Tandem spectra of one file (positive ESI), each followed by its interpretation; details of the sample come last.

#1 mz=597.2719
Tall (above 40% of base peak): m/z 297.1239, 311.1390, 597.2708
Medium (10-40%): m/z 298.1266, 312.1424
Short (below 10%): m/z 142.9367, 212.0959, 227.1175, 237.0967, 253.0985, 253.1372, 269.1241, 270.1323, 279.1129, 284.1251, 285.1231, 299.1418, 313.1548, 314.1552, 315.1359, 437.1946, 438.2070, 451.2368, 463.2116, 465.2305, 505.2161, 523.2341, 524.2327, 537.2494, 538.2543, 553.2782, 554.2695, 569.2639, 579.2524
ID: C34H37N4O6+; most likely C34H36N4O6 as [M+H]+. No structure assigned. Class: Tetrapyrroles and derivatives. Retention 372 s.
Peak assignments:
269.1241 C11H17N4O4+
279.1129 C17H15N2O2+
284.1251 C12H18N3O5+
285.1231 C16H17N2O3+
297.1239 C17H17N2O3+
311.1390 C18H19N2O3+
313.1548 C18H21N2O3+
597.2708 precursor
Candidates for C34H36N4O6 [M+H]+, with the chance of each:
C=CC1=C(C)C(C=c2[nH]c(=Cc3[nH]c(C=C4NC(=O)C(C)=C4C=C)c(C)c3CCC(=O)O)c(CCC(=O)OC)c2C)=NC1=O (in silico) (0.05)
C=CC1=C(C)C(C=c2[nH]c(=Cc3[nH]c(C=C4NC(=O)C(C)=C4C=C)c(C)c3CCC(=O)OC)c(CCC(=O)O)c2C)=NC1=O (in silico) (0.05)
none of these (0.90)

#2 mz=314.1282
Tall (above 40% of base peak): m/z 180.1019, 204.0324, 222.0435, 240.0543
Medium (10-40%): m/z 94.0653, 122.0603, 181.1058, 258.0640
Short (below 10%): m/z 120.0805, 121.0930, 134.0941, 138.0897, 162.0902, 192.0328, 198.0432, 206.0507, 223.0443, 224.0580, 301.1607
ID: Fragments with one fitting formula: 122.0603 C7H8NO+, 120.0805 C8H10N+, 94.0653 C6H8N+. No formula scored well. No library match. Retention 343 s.

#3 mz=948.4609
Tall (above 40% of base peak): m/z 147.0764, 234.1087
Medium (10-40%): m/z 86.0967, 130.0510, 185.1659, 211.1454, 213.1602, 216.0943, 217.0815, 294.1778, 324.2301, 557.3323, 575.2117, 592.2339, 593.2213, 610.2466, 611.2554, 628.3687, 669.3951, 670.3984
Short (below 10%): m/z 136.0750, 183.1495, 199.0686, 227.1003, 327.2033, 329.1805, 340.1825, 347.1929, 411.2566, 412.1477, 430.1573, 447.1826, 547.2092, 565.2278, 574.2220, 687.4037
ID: Fragments with one fitting formula: 147.0764 C5H11N2O3+, 86.0967 C5H12N+. No formula scored well. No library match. Retention 286 s.

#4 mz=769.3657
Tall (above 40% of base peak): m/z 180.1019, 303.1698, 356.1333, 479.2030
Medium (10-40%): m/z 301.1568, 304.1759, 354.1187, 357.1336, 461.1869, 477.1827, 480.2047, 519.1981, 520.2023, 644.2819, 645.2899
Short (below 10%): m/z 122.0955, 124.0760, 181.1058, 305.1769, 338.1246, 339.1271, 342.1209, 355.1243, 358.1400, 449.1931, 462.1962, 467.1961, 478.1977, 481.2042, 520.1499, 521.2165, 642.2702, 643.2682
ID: C39H53N4O12+; most likely C39H52N4O12 as [M+H]+. No structure assigned. Class: Tetrapyrroles and derivatives. Retention 308 s.
Peak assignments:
124.0760 C7H10NO+
180.1019 C10H14NO2+
301.1568 C20H19N3+•
303.1698 C17H23N2O3+
338.1246 C16H20NO7+
354.1187 C16H20NO8+
357.1336 C20H21O6+
449.1931 C22H29N2O8+
461.1869 C18H29N4O10+
477.1827 C18H29N4O11+
478.1977 C26H28N3O6+
479.2030 C23H31N2O9+
519.1981 C25H31N2O10+
520.2023 C20H32N4O12+•
642.2702 C37H40NO9+ (C2H13N3O3 lost)
644.2819 C32H42N3O11+ (C7H11NO lost)

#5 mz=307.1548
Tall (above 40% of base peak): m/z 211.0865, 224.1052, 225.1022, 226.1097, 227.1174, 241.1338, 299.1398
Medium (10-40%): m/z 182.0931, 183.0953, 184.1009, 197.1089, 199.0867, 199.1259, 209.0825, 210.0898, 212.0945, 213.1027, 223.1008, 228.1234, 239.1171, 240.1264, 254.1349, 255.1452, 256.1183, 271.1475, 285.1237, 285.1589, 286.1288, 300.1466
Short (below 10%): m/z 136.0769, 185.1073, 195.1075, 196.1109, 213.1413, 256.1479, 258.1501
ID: Likely metal adduct ion. Retention 418 s.

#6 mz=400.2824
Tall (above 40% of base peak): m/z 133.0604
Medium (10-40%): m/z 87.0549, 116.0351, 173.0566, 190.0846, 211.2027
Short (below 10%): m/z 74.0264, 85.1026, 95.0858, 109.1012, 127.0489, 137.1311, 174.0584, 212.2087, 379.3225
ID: [M+H]+ of C20H37N3O5; a weak lead is CCCCCCCCCCCCCC(=O)NCC(=O)NC(CC(N)=O)C(=O)O or something close to it. Class: Carboxylic acids and derivatives. Retention 385 s.
Peak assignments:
87.0549 C3H7N2O+
95.0858 C7H11+
109.1012 C8H13+
116.0351 C4H6NO3+
133.0604 C4H9N2O3+
173.0566 C6H9N2O4+
Candidates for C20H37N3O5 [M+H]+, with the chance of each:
CCCCCCCCCCCCCC(=O)NCC(=O)NC(CC(N)=O)C(=O)O (0.67)
none of these (0.33)

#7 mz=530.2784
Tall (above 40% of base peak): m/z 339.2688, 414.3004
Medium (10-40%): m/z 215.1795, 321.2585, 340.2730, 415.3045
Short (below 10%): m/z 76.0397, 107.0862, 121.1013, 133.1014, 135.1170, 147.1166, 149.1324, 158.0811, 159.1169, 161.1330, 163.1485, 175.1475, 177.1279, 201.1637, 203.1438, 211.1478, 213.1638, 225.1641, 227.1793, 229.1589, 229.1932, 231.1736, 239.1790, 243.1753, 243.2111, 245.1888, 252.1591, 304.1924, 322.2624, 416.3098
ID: Composition C26H44NO8S+; not identified further. Retention 315 s.

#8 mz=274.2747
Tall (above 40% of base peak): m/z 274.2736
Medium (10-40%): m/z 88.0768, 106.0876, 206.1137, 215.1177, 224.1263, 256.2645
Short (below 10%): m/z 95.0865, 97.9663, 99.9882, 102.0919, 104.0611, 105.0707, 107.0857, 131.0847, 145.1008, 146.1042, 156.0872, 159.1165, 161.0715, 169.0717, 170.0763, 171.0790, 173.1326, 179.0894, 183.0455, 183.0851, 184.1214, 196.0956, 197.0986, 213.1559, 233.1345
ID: Tentative composition C16H36NO2+. Retention 336 s.

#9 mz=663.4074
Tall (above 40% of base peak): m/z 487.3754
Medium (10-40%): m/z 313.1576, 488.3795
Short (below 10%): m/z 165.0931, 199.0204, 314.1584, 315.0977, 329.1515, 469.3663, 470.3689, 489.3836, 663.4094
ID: C35H60NaO10+; most likely C35H60O10 as [M+Na]+. No structure assigned. Class: Steroids and steroid derivatives. Retention 388 s.
Peak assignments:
469.3663 C29H50NaO3+ (C6H10O7 lost)
487.3754 C29H52NaO4+ (C6H8O6 lost)
663.4094 precursor

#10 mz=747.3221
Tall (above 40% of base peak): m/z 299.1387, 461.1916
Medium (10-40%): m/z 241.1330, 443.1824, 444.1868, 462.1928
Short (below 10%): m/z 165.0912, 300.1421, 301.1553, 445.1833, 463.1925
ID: [M+H]+ of C39H46N4O11; a weak lead is C=CC1=C(C)C(=Cc2[nH]c(Cc3[nH]c(C=C4NC(=O)C(C)=C4C=C)c(C)c3CCC(=O)OCC3OC(O)C(O)C(O)C3O)c(CCC(=O)O)c2C)NC1=O or something close to it. Retention 361 s.
Peak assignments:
165.0912 C10H13O2+
241.1330 C15H17N2O+
299.1387 C17H19N2O3+
301.1553 C17H21N2O3+
443.1824 C23H27N2O7+
445.1833 C19H29N2O10+
461.1916 C23H29N2O8+
Candidates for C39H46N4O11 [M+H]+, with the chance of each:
C=CC1=C(C)C(=Cc2[nH]c(Cc3[nH]c(C=C4NC(=O)C(C)=C4C=C)c(C)c3CCC(=O)OCC3OC(O)C(O)C(O)C3O)c(CCC(=O)O)c2C)NC1=O (0.08)
C=CC1=C(C)C(=Cc2[nH]c(Cc3[nH]c(C=C4NC(=O)C(C)=C4C=C)c(C)c3CCC(=O)O)c(CCC(=O)OC3OC(CO)C(O)C(O)C3O)c2C)NC1=O (0.08)
C=CC1=C(C)C(=Cc2[nH]c(Cc3[nH]c(C=C4NC(=O)C(C)=C4C=C)c(C)c3CCC(=O)O)c(CCC(=O)OC3C(O)OC(CO)C(O)C3O)c2C)NC1=O (in silico) (0.03)
none of these (0.81)

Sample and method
Sample origin: Acinonyx jubatus
Acquired on: maXis
Preparation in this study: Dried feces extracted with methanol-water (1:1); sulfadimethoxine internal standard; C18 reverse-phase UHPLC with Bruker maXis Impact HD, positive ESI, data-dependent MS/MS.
Run details: time: Pre-transition; method: C18 positive ESI maXis; treatment: diet change to new meat diet; health: healthy; material: feces
Title: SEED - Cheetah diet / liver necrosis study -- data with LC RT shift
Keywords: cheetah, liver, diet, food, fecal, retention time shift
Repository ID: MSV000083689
